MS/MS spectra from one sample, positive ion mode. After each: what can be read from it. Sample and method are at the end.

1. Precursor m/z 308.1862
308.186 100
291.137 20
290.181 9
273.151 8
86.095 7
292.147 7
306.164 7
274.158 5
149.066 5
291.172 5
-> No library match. Formula: undetermined. Precursor loses H2O + NH3 to 273.151. Fragments with one fitting formula: 86.095 C5H12N+. Often a marker: 86.095 (leucine or isoleucine immonium); isomers are possible. Eluted at 2.6 min.

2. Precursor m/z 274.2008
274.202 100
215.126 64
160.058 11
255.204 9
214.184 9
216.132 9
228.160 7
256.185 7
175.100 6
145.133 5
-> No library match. Ranked ion formulas (unconfirmed): C14H28NO4+ 0.14. Precursor loses C2H6O to 228.160, C3H9N to 215.126. Eluted at 2.6 min.

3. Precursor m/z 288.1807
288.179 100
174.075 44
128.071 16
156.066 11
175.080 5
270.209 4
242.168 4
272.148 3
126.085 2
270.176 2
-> Likely formula C14H25NO5 ([M+H]+, ion C14H26NO5+). Class: Carboxylic acids and derivatives. This scan alone may not settle the call. (p = 0.84). Eluted at 2.7 min.
Assigned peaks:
288.179: C14H26NO5+ precursor
272.148: C13H22NO5+ (CH4 lost)
174.075: C7H12NO4+
156.066: C7H10NO3+
128.071: C6H10NO2+

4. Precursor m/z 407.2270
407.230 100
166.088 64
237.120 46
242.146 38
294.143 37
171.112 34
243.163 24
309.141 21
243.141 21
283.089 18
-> Composition C20H31N4O5+; not identified further. This ion alone may not settle the call. (p = 0.95). Eluted at 2.7 min.
Assigned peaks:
407.230: C20H31N4O5+ precursor
309.141: C15H21N2O5+ (C5H10N2 lost)
294.143: C14H20N3O4+
243.163: C14H19N4+
237.120: C7H17N4O5+
171.112: C8H15N2O2+

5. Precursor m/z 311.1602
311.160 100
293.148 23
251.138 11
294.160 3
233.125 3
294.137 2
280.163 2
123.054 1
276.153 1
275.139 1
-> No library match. Ranked ion formulas (unconfirmed): C15H23N2O5+ 0.75. If right, neutral C15H22N2O5, [M+H]+. Assuming C15H23N2O5+: main product ions: 294.137 C15H20NO5+, 293.148 C15H21N2O4+, 275.139 C15H19N2O3+, 251.138 C13H19N2O3+, 123.054 C6H7N2O+. Precursor loses H2O to 293.148, C2H4O2 to 251.138. Eluted at 2.7 min.

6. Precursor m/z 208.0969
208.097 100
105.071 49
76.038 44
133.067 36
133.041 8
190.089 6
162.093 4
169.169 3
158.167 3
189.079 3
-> Likely formula C11H13NO3 ([M+H]+, ion C11H14NO3+). This scan alone may not settle the call. (p = 0.88). Eluted at 2.8 min.
Assigned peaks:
208.097: C11H14NO3+ precursor
162.093: C10H12NO+ (CH2O2 lost)
105.071: C8H9+
76.038: C2H6NO2+
Ranked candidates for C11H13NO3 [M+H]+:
Phenylpropionylglycine, O=C(O)CNC(=O)CCc1ccccc1 0.19
none of these 0.81

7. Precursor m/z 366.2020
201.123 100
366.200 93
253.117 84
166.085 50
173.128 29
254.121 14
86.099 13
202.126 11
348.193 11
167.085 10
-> Tentatively Leu-Ser-Phe, CC(C)CC(N)C(=O)NC(CO)C(=O)NC(Cc1ccccc1)C(=O)O or a related isomer (C18H27N3O5, [M+H]+). Class: Polypeptides. (p = 0.52). Eluted at 2.8 min.
Assigned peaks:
366.200: C18H28N3O5+ precursor
348.193: C18H26N3O4+ (H2O lost)
253.117: C12H17N2O4+
201.123: C9H17N2O3+
173.128: C8H17N2O2+
167.085: C13H11+
166.085: C9H12NO2+
Ranked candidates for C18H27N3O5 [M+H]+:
Leu-Ser-Phe, CC(C)CC(N)C(=O)NC(CO)C(=O)NC(Cc1ccccc1)C(=O)O 0.32
Ile-Ser-Phe, CCC(C)C(N)C(=O)NC(CO)C(=O)NC(Cc1ccccc1)C(=O)O 0.10
none of these 0.58

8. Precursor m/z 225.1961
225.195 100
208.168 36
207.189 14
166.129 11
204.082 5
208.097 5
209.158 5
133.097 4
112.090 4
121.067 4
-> Best ion formula, uncertain: C13H25N2O+. Eluted at 2.8 min.

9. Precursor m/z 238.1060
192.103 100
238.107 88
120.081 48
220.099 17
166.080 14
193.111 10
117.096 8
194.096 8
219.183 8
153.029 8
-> Likely formula C12H15NO4 ([M+H]+, ion C12H16NO4+). Class: Carboxylic acids and derivatives. (p = 0.79). Eluted at 2.8 min.
Assigned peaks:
238.107: C12H16NO4+ precursor
220.099: C12H14NO3+ (H2O lost)
192.103: C11H14NO2+ (CH2O2 lost)
120.081: C8H10N+

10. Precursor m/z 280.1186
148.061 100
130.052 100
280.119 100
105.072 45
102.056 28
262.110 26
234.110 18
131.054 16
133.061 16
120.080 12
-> Tentatively 2-(3-phenylpropanoylamino)pentanedioic acid, O=C(O)CCC(NC(=O)CCc1ccccc1)C(=O)O or a related isomer (C14H17NO5, [M+H]+). Eluted at 2.8 min.

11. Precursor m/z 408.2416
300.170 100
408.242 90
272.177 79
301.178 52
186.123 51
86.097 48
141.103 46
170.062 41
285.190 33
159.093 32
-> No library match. Formula: undetermined. Fragments with one fitting formula: 86.097 C5H12N+. Often a marker: 86.097 (leucine or isoleucine immonium); isomers are possible. Eluted at 2.8 min.

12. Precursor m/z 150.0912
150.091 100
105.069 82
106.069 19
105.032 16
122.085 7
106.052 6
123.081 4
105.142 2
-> Best ion formula, uncertain: C9H12NO+. (p = 0.67). Eluted at 2.8 min.
Assigned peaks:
150.091: C9H12NO+ precursor
123.081: C8H11O+ (HCN lost)
105.069: C8H9+ (CH3NO lost)
105.032: C7H5O+ (C2H7N lost)

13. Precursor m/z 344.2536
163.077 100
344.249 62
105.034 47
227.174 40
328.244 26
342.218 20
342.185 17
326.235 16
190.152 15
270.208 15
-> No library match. Ranked ion formulas (unconfirmed): C17H34N3O4+ 0.62. If right, neutral C17H33N3O4, [M+H]+. Assuming C17H34N3O4+: peaks explained: 270.208 C15H28NO3+, 227.174 C12H23N2O2+, 163.077 C10H11O2+, 105.034 C7H5O+. Eluted at 2.8 min.

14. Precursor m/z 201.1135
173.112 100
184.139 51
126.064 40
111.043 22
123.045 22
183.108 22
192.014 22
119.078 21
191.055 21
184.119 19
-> Composition C10H17O4+; not identified further. This scan alone may not settle the call. Much of the strong signal is not assigned to this ion. Eluted at 2.8 min.

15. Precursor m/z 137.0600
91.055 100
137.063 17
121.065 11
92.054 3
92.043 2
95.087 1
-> [M+H]+ of C8H8O2, probably Phenylacetic acid, O=C(O)Cc1ccccc1. (p = 0.84). Eluted at 2.9 min.
Assigned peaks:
91.055: C7H7+ benzyl/tropylium
Ranked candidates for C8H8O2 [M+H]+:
Phenylacetic acid, O=C(O)Cc1ccccc1 0.84
oxido(2-phenylethylidene)oxidanium, [O-][O+]=CCc1ccccc1 0.03
none of these 0.13

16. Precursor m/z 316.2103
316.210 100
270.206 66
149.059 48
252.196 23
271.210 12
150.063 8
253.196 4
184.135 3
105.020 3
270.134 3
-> Best ion formula, uncertain: C16H30NO5+. (p = 0.71). Eluted at 2.9 min.
Assigned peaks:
316.210: C16H30NO5+ precursor
270.206: C15H28NO3+ (CH2O2 lost)
252.196: C15H26NO2+ (CH2O2 + H2O lost)
184.135: C10H18NO2+
149.059: C9H9O2+
105.020: C3H5O4+

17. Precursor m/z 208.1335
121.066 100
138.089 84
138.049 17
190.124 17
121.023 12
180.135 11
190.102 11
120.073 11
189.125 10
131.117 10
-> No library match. Ranked ion formulas (unconfirmed): C12H18NO2+ 0.68. If right, neutral C12H17NO2, [M+H]+. Assuming C12H18NO2+: assigned ions: 190.124 C12H16NO+, 138.089 C8H12NO+, 121.066 C8H9O+. Precursor loses H2O to 190.124. Eluted at 2.9 min.

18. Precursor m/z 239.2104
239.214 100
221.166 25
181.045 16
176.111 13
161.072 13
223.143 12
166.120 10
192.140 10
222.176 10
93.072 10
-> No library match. Formula: undetermined. Eluted at 2.9 min.

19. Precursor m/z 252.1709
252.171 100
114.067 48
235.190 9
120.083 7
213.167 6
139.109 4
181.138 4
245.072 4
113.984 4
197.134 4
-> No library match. Ranked ion formulas (unconfirmed): C13H22N3O2+ 0.12. Eluted at 3.0 min.

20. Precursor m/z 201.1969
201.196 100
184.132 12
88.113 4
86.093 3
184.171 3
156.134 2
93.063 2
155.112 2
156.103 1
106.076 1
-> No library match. Formula: undetermined. Precursor loses NH3 to 184.171. Fragments with one fitting formula: 88.113 C5H14N+. Eluted at 3.0 min.

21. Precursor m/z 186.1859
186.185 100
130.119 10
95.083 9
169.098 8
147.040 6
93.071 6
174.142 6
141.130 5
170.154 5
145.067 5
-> Composition C11H24NO+; not identified further. Possibly formed in the source. Eluted at 3.0 min.

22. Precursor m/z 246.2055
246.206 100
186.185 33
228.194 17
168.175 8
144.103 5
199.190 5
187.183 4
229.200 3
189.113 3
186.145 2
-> Likely formula C13H27NO3 ([M+H]+, ion C13H28NO3+). (p = 0.84). Eluted at 3.0 min.
Assigned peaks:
246.206: C13H28NO3+ precursor
228.194: C13H26NO2+ (H2O lost)
186.185: C11H24NO+ (C2H4O2 lost)
168.175: C11H22N+ (C2H6O3 lost)
144.103: C7H14NO2+

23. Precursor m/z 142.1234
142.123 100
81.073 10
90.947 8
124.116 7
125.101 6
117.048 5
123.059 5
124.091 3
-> Best ion formula, uncertain: C8H16NO+. Eluted at 3.0 min.

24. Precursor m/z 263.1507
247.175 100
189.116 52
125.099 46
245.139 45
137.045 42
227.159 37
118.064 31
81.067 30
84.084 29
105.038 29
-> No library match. Formula: undetermined. Precursor loses H2O to 245.139. Eluted at 3.0 min.

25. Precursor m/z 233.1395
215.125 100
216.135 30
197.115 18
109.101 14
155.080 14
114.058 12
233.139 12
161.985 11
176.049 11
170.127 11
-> Likely formula C11H20O5 ([M+H]+, ion C11H21O5+). This scan alone may not settle the call. (p = 0.92). Eluted at 3.0 min.
Assigned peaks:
233.139: C11H21O5+ precursor
215.125: C11H19O4+ (H2O lost)
109.101: C8H13+
Ranked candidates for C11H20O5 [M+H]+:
3-hydroxyundecanedioic acid, O=C(O)CCCCCCCC(O)CC(=O)O 0.17
none of these 0.83

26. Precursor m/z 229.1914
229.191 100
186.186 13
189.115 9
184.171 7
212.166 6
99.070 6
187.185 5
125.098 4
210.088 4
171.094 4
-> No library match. Formula: undetermined. Precursor loses NH3 to 212.166, HNCO to 186.186, CH3NO to 184.171. Fragments with one fitting formula: 125.098 C8H13O+. Eluted at 3.1 min.

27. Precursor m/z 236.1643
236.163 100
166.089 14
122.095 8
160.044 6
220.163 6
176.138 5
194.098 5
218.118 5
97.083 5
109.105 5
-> Best ion formula, uncertain: C14H22NO2+. Eluted at 3.1 min.

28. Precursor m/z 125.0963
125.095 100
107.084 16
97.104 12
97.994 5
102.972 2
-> Composition C8H13O+; not identified further. Possibly formed in the source. Eluted at 3.1 min.

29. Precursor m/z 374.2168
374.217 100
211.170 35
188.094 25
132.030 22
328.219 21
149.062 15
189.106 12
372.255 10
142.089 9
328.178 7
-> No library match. Formula: undetermined. Precursor loses C2H6O to 328.178. Eluted at 3.1 min.

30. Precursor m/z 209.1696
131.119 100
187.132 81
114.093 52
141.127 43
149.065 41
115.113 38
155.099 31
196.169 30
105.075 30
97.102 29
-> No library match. Formula: undetermined. Eluted at 3.2 min.

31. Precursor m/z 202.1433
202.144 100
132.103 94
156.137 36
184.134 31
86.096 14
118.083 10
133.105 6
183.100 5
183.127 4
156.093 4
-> Likely formula C10H19NO3 ([M+H]+, ion C10H20NO3+). Class: Carboxylic acids and derivatives. (p = 0.81). Eluted at 3.2 min.
Assigned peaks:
202.144: C10H20NO3+ precursor
184.134: C10H18NO2+ (H2O lost)
156.137: C9H18NO+ (CH2O2 lost)
132.103: C6H14NO2+ (C4H6O lost)
86.096: C5H12N+
Ranked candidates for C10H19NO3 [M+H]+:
3-methyl-2-(2-methylpropanoylamino)pentanoic acid, CCC(C)C(NC(=O)C(C)C)C(=O)O 0.06
C4:0 N-Acyl Leucine, CCCC(=O)NC(CC(C)C)C(=O)O 0.04
none of these 0.90

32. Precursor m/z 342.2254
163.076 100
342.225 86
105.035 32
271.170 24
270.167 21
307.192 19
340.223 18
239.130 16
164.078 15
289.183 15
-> Best ion formula, uncertain: C18H32NO5+. (p = 0.57). Eluted at 3.2 min.
Assigned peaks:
342.225: C18H32NO5+ precursor
307.192: C18H27O4+ (H2O + NH3 lost)
271.170: C18H23O2+ (H9NO3 lost)
270.167: C14H24NO4+ (C4H8O lost)
163.076: C10H11O2+
105.035: C7H5O+

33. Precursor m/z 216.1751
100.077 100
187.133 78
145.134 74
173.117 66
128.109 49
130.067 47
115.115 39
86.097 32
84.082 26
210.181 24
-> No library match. Formula: undetermined. Fragments with one fitting formula: 86.097 C5H12N+, 84.082 C5H10N+. Often a marker: 86.097 (leucine or isoleucine immonium), 84.082 (lysine or pipecolate immonium); isomers are possible. Eluted at 3.2 min.

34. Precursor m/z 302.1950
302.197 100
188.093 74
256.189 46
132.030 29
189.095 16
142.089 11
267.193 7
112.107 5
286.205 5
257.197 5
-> Best ion formula, uncertain: C15H28NO5+. This scan alone may not settle the call. (p = 0.70). Eluted at 3.3 min.
Assigned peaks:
302.197: C15H28NO5+ precursor
256.189: C14H26NO3+ (CH2O2 lost)
188.093: C8H14NO4+
132.030: C4H6NO4+

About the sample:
Source given for the study: environmental samples
Instrument: maXis
Method: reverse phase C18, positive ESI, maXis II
Treatment: cadaver decomposition
Setting: semi-arid steppe facility
Material: soil swab near human cadaver
Data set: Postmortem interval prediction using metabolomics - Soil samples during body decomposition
